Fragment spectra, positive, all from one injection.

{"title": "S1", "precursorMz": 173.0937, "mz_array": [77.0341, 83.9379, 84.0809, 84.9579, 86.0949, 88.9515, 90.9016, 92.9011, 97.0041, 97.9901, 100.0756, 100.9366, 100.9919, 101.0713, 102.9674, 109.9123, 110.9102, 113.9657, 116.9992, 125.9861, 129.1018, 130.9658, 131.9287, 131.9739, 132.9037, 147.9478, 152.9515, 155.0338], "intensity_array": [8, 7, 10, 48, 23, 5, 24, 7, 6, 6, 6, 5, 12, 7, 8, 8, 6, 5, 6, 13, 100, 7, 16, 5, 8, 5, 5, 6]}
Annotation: Small ions: 101.0713 C4H9N2O+, 84.0809 C5H10N+. Eluted at 1.3 min.

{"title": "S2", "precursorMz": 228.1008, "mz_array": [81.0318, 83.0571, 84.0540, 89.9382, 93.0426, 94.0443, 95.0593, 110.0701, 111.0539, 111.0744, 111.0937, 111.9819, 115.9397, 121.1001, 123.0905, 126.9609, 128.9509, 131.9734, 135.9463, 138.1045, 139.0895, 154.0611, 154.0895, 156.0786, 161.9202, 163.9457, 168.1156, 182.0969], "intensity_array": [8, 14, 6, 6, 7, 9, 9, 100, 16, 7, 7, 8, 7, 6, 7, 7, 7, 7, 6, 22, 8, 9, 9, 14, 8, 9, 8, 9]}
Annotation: Likely formula C9H13N3O4 ([M+H]+, ion C9H14N3O4+). Class: Carboxylic acids and derivatives. A better scan would help confirm this. Eluted at 2.2 min.
Candidates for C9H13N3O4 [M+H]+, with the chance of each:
- 2-(ethoxycarbonylamino)-3-(1H-imidazol-5-yl)propanoic acid, CCOC(=O)NC(Cc1cnc[nH]1)C(=O)O (27%)
- COCC(=O)NC(Cc1cnc[nH]1)C(=O)O (7%)
- not listed (66%)

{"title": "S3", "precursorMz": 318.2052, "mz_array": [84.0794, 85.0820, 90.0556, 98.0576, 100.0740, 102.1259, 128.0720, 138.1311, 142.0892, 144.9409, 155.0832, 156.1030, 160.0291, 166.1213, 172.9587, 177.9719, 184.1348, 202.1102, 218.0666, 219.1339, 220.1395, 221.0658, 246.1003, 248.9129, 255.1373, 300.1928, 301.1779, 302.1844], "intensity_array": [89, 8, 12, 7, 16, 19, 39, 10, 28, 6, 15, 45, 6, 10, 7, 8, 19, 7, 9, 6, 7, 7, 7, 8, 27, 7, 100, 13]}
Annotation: Neutral losses: NH3 to 301.1779. Assigned ions: 301.1779 C14H25N2O5+, 255.1373 C12H19N2O4+, 184.1348 C10H18NO2+, 156.1030 C8H14NO2+, 128.0720 C6H10NO2+, 84.0794 C5H10N+. Best ion formula, uncertain: C14H28N3O5+. Eluted at 2.4 min.

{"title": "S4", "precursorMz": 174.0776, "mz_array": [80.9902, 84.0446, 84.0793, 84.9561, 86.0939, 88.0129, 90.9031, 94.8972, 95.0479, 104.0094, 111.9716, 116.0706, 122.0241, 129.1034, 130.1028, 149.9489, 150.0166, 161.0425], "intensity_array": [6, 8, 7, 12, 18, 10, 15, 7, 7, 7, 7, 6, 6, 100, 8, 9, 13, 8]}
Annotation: Small ions: 116.0706 C5H10NO2+, 84.0793 C5H10N+. Eluted at 2.4 min.

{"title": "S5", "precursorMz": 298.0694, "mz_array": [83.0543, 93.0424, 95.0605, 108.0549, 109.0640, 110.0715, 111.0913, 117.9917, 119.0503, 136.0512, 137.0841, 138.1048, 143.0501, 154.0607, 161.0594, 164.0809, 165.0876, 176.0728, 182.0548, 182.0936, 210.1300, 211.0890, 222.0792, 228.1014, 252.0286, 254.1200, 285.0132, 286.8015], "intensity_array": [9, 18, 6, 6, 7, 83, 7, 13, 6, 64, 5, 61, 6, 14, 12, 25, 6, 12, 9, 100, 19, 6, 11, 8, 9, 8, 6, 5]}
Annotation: Formula candidates: C11H12N3O7+ (score 0.11, explains 85%). Eluted at 2.9 min.

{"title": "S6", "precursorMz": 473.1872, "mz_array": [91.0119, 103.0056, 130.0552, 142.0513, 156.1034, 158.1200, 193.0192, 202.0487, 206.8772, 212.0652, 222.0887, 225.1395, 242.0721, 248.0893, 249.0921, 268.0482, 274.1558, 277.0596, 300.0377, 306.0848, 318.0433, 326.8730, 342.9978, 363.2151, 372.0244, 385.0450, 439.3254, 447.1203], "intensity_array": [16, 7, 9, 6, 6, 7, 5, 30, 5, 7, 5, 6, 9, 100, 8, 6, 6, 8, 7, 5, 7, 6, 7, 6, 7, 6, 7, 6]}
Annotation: Small ions: 158.1200 C8H16NO2+. Eluted at 3.6 min.

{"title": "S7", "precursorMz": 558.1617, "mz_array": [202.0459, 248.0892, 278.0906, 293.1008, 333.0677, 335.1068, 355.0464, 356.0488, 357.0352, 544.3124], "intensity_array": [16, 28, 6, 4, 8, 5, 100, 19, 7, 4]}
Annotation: Formula candidates: C25H29NNaO12+ (score 0.10, explains 86%). Eluted at 3.6 min.

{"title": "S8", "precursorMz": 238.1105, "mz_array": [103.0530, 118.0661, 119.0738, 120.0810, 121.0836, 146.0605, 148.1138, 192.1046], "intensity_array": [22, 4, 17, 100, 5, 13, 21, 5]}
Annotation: Peaks explained: 192.1046 C11H14NO2+, 148.1138 C10H14N+, 146.0605 C9H8NO+, 120.0810 C8H10N+, 118.0661 C8H8N+, 103.0530 C8H7+. Best ion formula, uncertain: C12H16NO4+. Eluted at 3.7 min.
Candidates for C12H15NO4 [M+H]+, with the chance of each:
- N-lactoyl-phenylalanine, CC(O)C(=O)NC(Cc1ccccc1)C(=O)O (8%)
- 2-(ethoxycarbonylamino)-3-phenylpropanoic acid, CCOC(=O)NC(Cc1ccccc1)C(=O)O (6%)
- 2-[(2S)-2-amino-3-phenylpropanoyl]oxypropanoic acid, CC(OC(=O)C(N)Cc1ccccc1)C(=O)O (3%)
- not listed (83%)

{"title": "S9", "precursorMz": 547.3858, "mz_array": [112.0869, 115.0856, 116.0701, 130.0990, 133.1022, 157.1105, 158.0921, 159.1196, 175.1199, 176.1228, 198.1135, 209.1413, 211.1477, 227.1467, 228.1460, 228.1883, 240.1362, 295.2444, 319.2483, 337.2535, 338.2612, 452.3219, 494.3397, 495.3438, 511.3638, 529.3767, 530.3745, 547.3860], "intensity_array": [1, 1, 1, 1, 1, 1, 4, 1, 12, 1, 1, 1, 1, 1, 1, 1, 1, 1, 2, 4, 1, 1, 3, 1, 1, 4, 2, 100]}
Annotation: Neutral losses: H2O to 529.3767. Likely Arg-CA, CC(CCC(=O)NC(CCCNC(=N)N)C(=O)O)C1CCC2C3C(O)CC4CC(O)CCC4(C)C3CC(O)C12C or a close isomer (C30H52N4O6, [M+H-H2O]+). Class: Steroids and steroid derivatives. Eluted at 4.0 min.
Candidates, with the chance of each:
- Arg-CA, CC(CCC(=O)NC(CCCNC(=N)N)C(=O)O)C1CCC2C3C(O)CC4CC(O)CCC4(C)C3CC(O)C12C as [M+H-H2O]+ (10%)
- CC(CCC(=O)NC(CCCNC(=N)N)C(=O)O)C1CCC2C3C=CC4CC(O)CCC4(C)C3CC(O)C12C as [M+H]+ (in silico) (4%)
- not listed (86%)

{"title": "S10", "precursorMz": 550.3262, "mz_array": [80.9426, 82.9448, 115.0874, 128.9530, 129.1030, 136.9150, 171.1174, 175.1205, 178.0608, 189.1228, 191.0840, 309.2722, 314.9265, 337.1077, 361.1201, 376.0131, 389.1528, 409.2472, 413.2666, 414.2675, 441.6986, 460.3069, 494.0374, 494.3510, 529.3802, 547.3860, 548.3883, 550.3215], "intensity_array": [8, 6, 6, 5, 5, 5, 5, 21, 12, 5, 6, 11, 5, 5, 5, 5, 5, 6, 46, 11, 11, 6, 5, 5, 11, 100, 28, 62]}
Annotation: Best ion formula, uncertain: C30H45N3NaO5+. This ion alone may not settle the call. Eluted at 4.1 min.

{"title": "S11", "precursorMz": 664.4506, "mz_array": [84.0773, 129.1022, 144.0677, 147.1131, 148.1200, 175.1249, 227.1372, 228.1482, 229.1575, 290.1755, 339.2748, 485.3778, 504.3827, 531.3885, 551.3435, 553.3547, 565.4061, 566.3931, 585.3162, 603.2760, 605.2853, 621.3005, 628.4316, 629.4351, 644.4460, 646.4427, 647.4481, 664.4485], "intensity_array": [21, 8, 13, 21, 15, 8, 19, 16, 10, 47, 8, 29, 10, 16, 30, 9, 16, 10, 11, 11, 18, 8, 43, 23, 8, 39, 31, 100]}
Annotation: Neutral losses: H2O to 646.4427, HF to 644.4460, 2 H2O to 628.4316. Eluted at 4.4 min.

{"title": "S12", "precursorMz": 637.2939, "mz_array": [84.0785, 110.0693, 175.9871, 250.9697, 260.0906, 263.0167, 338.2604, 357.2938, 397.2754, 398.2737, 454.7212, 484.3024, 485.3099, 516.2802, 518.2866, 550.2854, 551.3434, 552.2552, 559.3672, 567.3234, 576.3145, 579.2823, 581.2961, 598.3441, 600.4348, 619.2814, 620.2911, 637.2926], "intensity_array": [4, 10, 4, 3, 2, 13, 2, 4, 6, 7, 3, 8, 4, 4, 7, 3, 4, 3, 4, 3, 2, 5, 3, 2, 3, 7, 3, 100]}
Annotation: Neutral losses: H2O to 619.2814. Best ion formula, uncertain: C30H50N2NaO7S2+. This ion alone may not settle the call. Eluted at 4.5 min.

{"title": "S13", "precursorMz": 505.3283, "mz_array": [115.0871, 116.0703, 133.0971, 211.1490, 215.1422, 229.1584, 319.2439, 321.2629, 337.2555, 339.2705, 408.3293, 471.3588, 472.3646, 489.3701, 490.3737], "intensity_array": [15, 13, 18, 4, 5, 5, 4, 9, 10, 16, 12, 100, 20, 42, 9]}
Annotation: Small ions: 116.0703 C5H10NO2+, 115.0871 C5H11N2O+. Eluted at 4.5 min.

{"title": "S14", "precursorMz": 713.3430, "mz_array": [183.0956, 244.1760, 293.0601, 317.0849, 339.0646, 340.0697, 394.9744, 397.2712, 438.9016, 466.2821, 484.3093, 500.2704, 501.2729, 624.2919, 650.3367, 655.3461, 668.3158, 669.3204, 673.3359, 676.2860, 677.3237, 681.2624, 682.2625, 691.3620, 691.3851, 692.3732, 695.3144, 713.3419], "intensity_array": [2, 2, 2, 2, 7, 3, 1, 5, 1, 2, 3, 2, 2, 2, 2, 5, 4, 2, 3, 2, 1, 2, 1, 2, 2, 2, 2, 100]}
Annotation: Neutral losses: 2 H2O to 677.3237. Eluted at 4.5 min.

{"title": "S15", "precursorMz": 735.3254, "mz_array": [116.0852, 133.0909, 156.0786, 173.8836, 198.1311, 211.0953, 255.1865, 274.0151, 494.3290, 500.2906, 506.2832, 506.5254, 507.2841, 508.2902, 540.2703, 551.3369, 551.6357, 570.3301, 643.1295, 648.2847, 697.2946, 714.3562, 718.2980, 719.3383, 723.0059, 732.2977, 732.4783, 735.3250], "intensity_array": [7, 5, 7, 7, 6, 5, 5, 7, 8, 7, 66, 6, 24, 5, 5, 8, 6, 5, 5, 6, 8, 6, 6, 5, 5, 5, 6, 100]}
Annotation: Formula candidates: C38H47N4O11+ (score 0.11, explains 71%); C43H47N2O9+ (score 0.11, explains 71%). Eluted at 4.5 min.

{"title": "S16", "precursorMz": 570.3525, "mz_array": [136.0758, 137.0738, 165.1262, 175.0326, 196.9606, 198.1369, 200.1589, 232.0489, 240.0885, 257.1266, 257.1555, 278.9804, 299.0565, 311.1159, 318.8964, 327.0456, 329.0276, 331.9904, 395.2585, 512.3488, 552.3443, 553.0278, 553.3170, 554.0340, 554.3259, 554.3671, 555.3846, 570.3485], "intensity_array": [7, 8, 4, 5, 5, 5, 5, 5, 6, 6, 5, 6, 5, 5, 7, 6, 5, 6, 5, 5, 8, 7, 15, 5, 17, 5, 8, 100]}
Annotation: Neutral losses: H2O to 552.3443. Formula candidates: C28H54NNaO7P+ (score 0.44, explains 71%). Eluted at 4.7 min.

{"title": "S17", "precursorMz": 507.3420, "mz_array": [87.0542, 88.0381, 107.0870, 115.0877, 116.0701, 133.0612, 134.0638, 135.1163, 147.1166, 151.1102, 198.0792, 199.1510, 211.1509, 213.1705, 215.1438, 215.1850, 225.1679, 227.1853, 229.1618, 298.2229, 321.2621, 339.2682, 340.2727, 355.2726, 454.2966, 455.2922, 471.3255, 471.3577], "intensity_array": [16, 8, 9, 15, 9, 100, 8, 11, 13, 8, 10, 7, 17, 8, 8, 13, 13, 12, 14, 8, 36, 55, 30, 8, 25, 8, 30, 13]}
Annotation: Assigned ions: 321.2621 C17H37O5+, 133.0612 C4H9N2O3+. Likely Asn-UDCA, CC(CCC(=O)NC(CC(N)=O)C(=O)O)C1CCC2C3C(O)CC4CC(O)CCC4(C)C3CCC12C or a close isomer (C28H46N2O6, [M+H]+). Class: Steroids and steroid derivatives. Eluted at 4.8 min.

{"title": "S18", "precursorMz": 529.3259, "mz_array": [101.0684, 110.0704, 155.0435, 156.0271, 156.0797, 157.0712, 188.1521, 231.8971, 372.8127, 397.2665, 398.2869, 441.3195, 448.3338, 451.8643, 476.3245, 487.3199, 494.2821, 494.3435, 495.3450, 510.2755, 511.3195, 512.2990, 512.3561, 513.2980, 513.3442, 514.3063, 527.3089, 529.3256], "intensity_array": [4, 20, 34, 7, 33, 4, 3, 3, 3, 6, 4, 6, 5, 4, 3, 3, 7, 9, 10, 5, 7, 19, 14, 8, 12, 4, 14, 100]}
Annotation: Neutral losses: NH3 to 512.2990, H2O to 511.3195. Fragments: 512.2990 C28H43NNaO6+, 155.0435 C4H8N2NaO3+. Best ion formula, uncertain: C28H46N2NaO6+. Class: Steroids and steroid derivatives. Eluted at 4.8 min.

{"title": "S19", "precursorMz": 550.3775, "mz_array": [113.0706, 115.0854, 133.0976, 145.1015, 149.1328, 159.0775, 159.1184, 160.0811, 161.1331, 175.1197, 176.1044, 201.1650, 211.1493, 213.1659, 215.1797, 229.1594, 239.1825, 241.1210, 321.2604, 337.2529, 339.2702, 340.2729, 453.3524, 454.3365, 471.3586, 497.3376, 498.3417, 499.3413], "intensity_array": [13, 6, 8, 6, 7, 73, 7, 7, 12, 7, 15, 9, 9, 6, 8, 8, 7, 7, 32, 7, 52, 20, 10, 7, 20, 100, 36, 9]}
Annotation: Small ions: 115.0854 C5H11N2O+. Eluted at 4.8 min.

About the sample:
Instrument: maXis
Method: maXis Q-ToF LC-MS/MS
Material: synthetic conjugated bile acid mixture (bile acids CA, CDCA, DCA, HDCA, UDCA, muricholic acids with amino acids)
Run type: standard
Title: Synthetic Conjugated Bile Acid Mixtures qtof
